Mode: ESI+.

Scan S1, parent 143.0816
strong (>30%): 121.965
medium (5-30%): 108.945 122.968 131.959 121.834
The ion is C6H11N2O2+. A better scan would help confirm this. Much of the strong signal is not assigned to this ion. RT = 318 s

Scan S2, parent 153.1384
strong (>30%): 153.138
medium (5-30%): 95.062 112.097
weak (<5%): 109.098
Ion formula probably C9H17N2+. RT = 284 s

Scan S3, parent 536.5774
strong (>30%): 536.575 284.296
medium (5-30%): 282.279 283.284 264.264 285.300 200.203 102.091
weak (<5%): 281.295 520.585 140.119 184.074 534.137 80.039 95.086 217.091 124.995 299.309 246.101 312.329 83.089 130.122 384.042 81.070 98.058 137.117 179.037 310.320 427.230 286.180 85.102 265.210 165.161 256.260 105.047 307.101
Likely formula C36H73NO ([M+H]+, ion C36H74NO+). A better scan would help confirm this. RT = 333 s.
Assigned peaks: 81.070 C6H9+ | 85.102 C6H13+ | 95.086 C7H11+ | 102.091 C5H12NO+ | 130.122 C7H16NO+ | 282.279 C18H36NO+ | 284.296 C18H38NO+ | 536.575 C36H74NO+ (precursor)
Candidates for C36H73NO [M+H]+, with the chance of each: N-octadecyloctadecanamide, CCCCCCCCCCCCCCCCCCNC(=O)CCCCCCCCCCCCCCCCC: 0.46 | CCCCCCCCCCCCCCCCCCNC(=O)CCCCCCCCCCCCCCC(C)C (in silico): 0.03 | something else: 0.51

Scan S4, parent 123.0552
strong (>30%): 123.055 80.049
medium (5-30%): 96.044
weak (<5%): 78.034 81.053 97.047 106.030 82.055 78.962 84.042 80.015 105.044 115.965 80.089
Likely Nicotinamide, NC(=O)c1cccnc1 (C6H6N2O, [M+H]+). RT = 273 s.
Assigned peaks: 78.034 C5H4N+ | 80.049 C5H6N+ | 96.044 C5H6NO+ | 106.030 C6H4NO+ | 123.055 C6H7N2O+ (precursor)
Candidates for C6H6N2O [M+H]+, with the chance of each: Nicotinamide, NC(=O)c1cccnc1: 0.90 | something else: 0.10

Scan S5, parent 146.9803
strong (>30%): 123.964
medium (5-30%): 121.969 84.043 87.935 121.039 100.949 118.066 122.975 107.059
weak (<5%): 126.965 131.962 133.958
Likely inorganic or metal-containing ion. RT = 323 s

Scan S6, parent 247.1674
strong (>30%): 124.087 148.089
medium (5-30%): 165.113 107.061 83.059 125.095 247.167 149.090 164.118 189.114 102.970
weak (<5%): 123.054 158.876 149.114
Ion formula probably C12H19N6+. RT = 294 s.
Assigned peaks: 83.059 C4H7N2+ | 107.061 C6H7N2+ | 124.087 C6H10N3+ | 164.118 C9H14N3+ | 165.113 C8H13N4+ | 189.114 C10H13N4+ | 247.167 C12H19N6+ (precursor)

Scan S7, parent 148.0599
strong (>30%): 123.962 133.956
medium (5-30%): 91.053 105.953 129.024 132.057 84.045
The ion is C5H10NO4+. A better scan would help confirm this. Much of the strong signal is not assigned to this ion. RT = 324 s

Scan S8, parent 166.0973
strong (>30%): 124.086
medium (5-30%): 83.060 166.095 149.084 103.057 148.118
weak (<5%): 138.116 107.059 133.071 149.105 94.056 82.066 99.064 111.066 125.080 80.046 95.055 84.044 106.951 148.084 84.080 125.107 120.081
Likely formula C8H11N3O ([M+H]+, ion C8H12N3O+). RT = 340 s.
Assigned peaks: 83.060 C4H7N2+ | 124.086 C6H10N3+
Candidates for C8H11N3O [M+H]+, with the chance of each: CC(=O)Nc1ccc(C)c(N)n1 (in silico): 0.07 | CC(=O)Nc1nc(N)ccc1C (in silico): 0.06 | CC(=O)Nc1cc(C)cc(N)n1 (in silico): 0.03 | something else: 0.84

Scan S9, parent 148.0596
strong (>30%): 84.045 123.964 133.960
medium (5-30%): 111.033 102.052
Likely glutamic acid, NC(CCC(=O)O)C(=O)O (C5H9NO4, [M+H]+). RT = 301 s

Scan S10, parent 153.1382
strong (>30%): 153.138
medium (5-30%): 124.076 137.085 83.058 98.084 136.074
Ion formula probably C9H17N2+. RT = 322 s

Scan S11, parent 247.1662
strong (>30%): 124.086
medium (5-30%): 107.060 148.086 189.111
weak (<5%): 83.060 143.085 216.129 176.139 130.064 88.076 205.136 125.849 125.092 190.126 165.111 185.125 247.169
Ion formula probably C12H19N6+. RT = 326 s.
Assigned peaks: 107.060 C6H7N2+ | 124.086 C6H10N3+ | 148.086 C8H10N3+ | 247.169 C12H19N6+ (precursor)

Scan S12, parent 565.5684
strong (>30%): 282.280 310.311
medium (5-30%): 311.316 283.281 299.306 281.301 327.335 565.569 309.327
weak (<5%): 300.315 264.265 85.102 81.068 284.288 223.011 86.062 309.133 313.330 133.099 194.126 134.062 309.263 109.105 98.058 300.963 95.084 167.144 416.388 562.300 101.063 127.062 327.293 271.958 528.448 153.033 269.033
Likely N-[2-(hexadecanoylamino)ethyl]octadecanamide, CCCCCCCCCCCCCCCCCC(=O)NCCNC(=O)CCCCCCCCCCCCCCC or a close isomer (C36H72N2O2, [M+H]+). RT = 332 s.
Assigned peaks: 282.280 C18H36NO+ | 299.306 C18H39N2O+ | 309.327 C20H41N2+ | 310.311 C20H40NO+ | 327.335 C20H43N2O+ | 565.569 C36H73N2O2+ (precursor)
Candidates for C36H72N2O2 [M+H]+, with the chance of each: N-[2-(hexadecanoylamino)ethyl]octadecanamide, CCCCCCCCCCCCCCCCCC(=O)NCCNC(=O)CCCCCCCCCCCCCCC: 0.71 | something else: 0.29

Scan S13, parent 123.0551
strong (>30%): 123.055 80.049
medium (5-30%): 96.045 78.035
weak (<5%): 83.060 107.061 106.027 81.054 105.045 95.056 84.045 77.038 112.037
Likely Nicotinamide, NC(=O)c1cccnc1 (C6H6N2O, [M+H]+). Class: Pyridines and derivatives. RT = 340 s.
Assigned peaks: 78.035 C5H4N+ | 80.049 C5H6N+ | 96.045 C5H6NO+ | 123.055 C6H7N2O+ (precursor)
Candidates for C6H6N2O [M+H]+, with the chance of each: Nicotinamide, NC(=O)c1cccnc1: 0.90 | something else: 0.10

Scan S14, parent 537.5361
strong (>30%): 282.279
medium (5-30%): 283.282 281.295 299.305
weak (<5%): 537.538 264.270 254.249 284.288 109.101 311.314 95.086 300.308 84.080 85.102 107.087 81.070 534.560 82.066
Tentatively N-[2-(hexadecanoylamino)ethyl]hexadecanamide, CCCCCCCCCCCCCCCC(=O)NCCNC(=O)CCCCCCCCCCCCCCC or a related isomer (C34H68N2O2, [M+H]+). RT = 316 s.
Assigned peaks: 281.295 C18H37N2+ | 282.279 C18H36NO+ | 299.305 C18H39N2O+ | 537.538 C34H69N2O2+ (precursor)
Candidates for C34H68N2O2 [M+H]+, with the chance of each: N-[2-(hexadecanoylamino)ethyl]hexadecanamide, CCCCCCCCCCCCCCCC(=O)NCCNC(=O)CCCCCCCCCCCCCCC: 0.67 | something else: 0.33

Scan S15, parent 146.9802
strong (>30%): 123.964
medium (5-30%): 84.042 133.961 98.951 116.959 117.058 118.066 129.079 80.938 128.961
Likely inorganic or metal-containing ion. A better scan would help confirm this. RT = 292 s

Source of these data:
Sample origin: Mus musculus
Acquired on: maXis
Study design: Mice were infected with Trypanosoma cruzi strains and hearts were sampled during acute and chronic infection alongside uninfected age-matched controls. Hearts were divided into sections from base to apex and extracted with aqueous and organic solvents to map metabolite changes in Chagas disease.
Preparation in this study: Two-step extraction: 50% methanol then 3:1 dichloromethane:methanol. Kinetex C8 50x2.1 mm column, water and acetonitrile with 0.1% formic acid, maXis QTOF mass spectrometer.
Material: heart tissue
Health: uninfected control
Title: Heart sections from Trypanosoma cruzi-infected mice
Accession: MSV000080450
